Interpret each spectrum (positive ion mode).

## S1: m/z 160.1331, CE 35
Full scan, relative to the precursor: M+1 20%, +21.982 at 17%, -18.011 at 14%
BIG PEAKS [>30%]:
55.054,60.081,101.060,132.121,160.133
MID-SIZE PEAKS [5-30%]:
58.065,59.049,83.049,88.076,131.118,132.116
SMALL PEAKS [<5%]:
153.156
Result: [M]+ of C8H18NO2; best candidate, uncertain: 5-Aminovaleric acid betaine, C[N+](C)(C)CCCCC(=O)[O-]. Observed at 472 s.
Peaks:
- 55.054: C4H7+
- 58.065: C3H8N+
- 59.049: C3H7O+
- 60.081: C3H10N+
- 83.049: C5H7O+
- 88.076: C4H10NO+
- 101.060: C5H9O2+
- 160.133: C8H18NO2+ (precursor)
Structure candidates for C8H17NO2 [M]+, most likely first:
- 5-Aminovaleric acid betaine, C[N+](C)(C)CCCCC(=O)[O-] 66%
- 4-aminovaleric acid betaine, CC(CCC(=O)[O-])[N+](C)(C)C 5%
- something else 29%

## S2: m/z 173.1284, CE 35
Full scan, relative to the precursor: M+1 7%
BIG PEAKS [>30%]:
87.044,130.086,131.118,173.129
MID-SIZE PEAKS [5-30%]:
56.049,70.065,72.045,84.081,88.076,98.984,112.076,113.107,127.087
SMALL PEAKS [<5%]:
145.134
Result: [M+H]+ of C8H16N2O2; a weak lead is 1-[4-(2-hydroxyethyl)piperazin-1-yl]ethanone, CC(=O)N1CCN(CCO)CC1 or something close to it. Observed at 473 s.
Peaks:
- 56.049: C3H6N+
- 70.065: C4H8N+
- 72.045: C3H6NO+
- 84.081: C5H10N+
- 87.044: C4H7O2+
- 88.076: C4H10NO+
- 112.076: C6H10NO+
- 113.107: C6H13N2+
- 127.087: C6H11N2O+
- 130.086: C6H12NO2+
- 131.118: C6H15N2O+
- 145.134: C7H17N2O+
- 173.129: C8H17N2O2+ (precursor)
Structure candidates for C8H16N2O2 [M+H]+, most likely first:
- 1-[4-(2-hydroxyethyl)piperazin-1-yl]ethanone, CC(=O)N1CCN(CCO)CC1 40%
- 2-piperazin-1-ylethyl acetate, CC(=O)OCCN1CCNCC1 11%
- something else 49%

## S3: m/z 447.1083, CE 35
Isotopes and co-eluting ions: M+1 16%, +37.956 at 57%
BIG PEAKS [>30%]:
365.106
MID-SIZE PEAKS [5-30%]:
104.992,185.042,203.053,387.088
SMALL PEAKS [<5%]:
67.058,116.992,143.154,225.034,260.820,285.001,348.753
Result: Unassigned. Observed at 478 s.

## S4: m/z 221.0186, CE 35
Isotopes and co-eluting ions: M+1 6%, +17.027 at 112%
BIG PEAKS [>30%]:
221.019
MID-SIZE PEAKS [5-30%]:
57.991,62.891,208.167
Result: Composition C5H11NaO6P+; not identified further. Possibly formed in the source. Observed at 490 s.

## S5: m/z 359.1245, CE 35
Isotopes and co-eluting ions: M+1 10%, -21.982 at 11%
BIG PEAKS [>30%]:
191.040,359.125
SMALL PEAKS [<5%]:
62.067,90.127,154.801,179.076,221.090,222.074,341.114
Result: Tentative formulas, best first: C19H23N2OS2+ (59% of fragment height). Observed at 492 s.

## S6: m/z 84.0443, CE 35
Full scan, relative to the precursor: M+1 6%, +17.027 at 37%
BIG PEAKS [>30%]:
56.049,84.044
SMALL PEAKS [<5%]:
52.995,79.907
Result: Likely formula C4H5NO ([M+H]+, ion C4H6NO+). This scan alone may not settle the call. Observed at 496 s.
Peaks:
- 56.049: C3H6N+
- 84.044: C4H6NO+ (precursor)

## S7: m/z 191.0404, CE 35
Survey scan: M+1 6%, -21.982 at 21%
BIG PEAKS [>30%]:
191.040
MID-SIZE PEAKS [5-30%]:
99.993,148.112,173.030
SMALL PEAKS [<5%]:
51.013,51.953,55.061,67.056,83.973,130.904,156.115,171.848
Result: Precursor loses H2O to 173.030. Observed at 496 s.

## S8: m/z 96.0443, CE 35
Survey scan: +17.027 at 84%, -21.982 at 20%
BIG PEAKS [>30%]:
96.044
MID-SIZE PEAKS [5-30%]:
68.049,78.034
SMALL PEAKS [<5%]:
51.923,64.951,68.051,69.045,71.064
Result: Likely formula C5H5NO ([M+H]+, ion C5H6NO+). This scan alone may not settle the call. Observed at 504 s.
Peaks:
- 68.049: C4H6N+
- 78.034: C5H4N+
- 96.044: C5H6NO+ (precursor)
Structure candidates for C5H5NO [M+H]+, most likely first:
- 3-hydroxypyridine, Oc1cccnc1 14%
- 2-Pyridone, O=c1cccc[nH]1 6%
- 4-Pyridinol, O=c1cc[nH]cc1 4%
- something else 76%

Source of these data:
Organism: Homo sapiens
Acquired on: Thermo Orbitrap Fusion Lumos Tribrid
Run details: clinical group: leukemia; method: HILIC positive mode; material: pre-infusion CD19 CAR-T cells; sample source: CAR-T cells; outcome: Long term responders
Title: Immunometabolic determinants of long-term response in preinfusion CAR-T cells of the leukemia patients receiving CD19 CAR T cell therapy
